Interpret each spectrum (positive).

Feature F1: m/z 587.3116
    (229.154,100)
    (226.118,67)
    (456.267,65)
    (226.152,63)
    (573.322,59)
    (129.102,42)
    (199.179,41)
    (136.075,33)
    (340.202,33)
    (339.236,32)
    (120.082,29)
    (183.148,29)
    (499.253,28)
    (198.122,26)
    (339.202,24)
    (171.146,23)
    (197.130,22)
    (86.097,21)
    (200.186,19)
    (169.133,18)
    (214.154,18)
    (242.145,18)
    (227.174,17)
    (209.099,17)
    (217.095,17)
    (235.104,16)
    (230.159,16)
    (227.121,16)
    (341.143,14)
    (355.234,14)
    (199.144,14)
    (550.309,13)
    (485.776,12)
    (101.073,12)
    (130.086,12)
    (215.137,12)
Fragments with one fitting formula: 130.086 C6H12NO2+, 86.097 C5H12N+. Observed at 3.5 min.

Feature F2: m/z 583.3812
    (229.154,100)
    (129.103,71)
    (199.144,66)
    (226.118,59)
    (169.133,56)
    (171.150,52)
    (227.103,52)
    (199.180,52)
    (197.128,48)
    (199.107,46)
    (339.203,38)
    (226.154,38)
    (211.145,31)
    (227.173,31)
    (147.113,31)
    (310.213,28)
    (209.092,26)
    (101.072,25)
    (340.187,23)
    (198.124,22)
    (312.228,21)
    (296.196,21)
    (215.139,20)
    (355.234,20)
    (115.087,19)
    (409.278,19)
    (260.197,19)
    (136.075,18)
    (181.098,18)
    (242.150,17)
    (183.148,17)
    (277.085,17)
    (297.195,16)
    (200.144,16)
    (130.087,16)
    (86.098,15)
Formula candidates: C28H51N6O7+ 0.15. Fragments with one fitting formula: 171.150 C9H19N2O+, 147.113 C6H15N2O2+, 130.087 C6H12NO2+, 129.103 C6H13N2O+, 115.087 C5H11N2O+, 101.072 C4H9N2O+. Observed at 3.5 min.

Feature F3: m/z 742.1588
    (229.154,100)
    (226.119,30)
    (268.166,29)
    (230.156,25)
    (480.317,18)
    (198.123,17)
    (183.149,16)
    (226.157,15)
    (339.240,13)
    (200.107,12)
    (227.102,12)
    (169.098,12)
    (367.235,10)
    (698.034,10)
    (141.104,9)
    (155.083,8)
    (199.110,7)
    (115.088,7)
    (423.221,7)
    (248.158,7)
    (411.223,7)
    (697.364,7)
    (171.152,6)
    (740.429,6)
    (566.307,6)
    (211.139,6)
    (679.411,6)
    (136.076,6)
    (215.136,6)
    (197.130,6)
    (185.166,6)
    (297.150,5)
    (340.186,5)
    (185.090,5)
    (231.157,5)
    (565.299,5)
Fragments with one fitting formula: 136.076 C8H10NO+. Observed at 3.6 min.

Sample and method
Species: Homo sapiens
MS platform: maXis
Extract: methanol-water (4:1)
Clinical group: healthy
Method: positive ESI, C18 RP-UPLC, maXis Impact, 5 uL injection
Material: breast milk
Repository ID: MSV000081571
